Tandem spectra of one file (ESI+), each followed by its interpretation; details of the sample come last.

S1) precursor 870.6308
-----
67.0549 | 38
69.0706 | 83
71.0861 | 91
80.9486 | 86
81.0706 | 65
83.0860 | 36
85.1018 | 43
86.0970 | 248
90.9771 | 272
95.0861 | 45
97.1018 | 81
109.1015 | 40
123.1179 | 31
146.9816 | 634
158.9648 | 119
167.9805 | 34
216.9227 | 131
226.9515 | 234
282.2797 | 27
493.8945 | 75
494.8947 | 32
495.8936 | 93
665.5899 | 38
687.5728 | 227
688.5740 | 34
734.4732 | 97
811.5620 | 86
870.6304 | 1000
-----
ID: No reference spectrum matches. No formula scored well. Precursor loses C3H9N to 811.5620. By mass alone: 109.1015 C8H13+, 97.1018 C7H13+, 95.0861 C7H11+, 86.0970 C5H12N+, 85.1018 C6H13+, 83.0860 C6H11+, 81.0706 C6H9+, 71.0861 C5H11+, 69.0706 C5H9+, 67.0549 C5H7+. Elutes at 72.4 min.

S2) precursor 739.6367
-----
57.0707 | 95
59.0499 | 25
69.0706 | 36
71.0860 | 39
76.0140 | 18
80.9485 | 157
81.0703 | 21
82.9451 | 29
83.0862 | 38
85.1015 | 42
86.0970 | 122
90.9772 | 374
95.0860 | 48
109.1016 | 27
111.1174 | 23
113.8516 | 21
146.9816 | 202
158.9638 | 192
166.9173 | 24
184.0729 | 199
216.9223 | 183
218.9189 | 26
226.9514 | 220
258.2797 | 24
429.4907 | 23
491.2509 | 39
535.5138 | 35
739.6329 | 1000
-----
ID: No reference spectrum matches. No formula scored well. By mass alone: 111.1174 C8H15+, 109.1016 C8H13+, 95.0860 C7H11+, 86.0970 C5H12N+, 85.1015 C6H13+, 83.0862 C6H11+, 81.0703 C6H9+, 71.0860 C5H11+, 69.0706 C5H9+, 59.0499 C3H7O+. Elutes at 72.1 min.

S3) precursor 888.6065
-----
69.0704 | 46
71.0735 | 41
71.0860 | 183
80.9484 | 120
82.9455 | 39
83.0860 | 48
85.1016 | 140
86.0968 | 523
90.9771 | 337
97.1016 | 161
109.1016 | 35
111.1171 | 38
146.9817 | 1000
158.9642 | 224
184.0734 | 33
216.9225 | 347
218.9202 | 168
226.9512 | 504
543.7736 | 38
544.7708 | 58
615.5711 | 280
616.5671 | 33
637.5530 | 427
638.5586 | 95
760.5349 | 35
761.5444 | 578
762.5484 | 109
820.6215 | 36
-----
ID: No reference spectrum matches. No formula scored well. By mass alone: 97.1016 C7H13+, 86.0968 C5H12N+, 85.1016 C6H13+, 71.0860 C5H11+. Elutes at 72.1 min.

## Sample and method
Organism: Bathymodiolus childressi
Acquired on: Q Exactive
Preparation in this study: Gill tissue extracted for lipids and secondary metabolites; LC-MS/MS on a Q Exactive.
Material: gill tissue
Project: Bathymodiolus comp
Tags: metabolomics
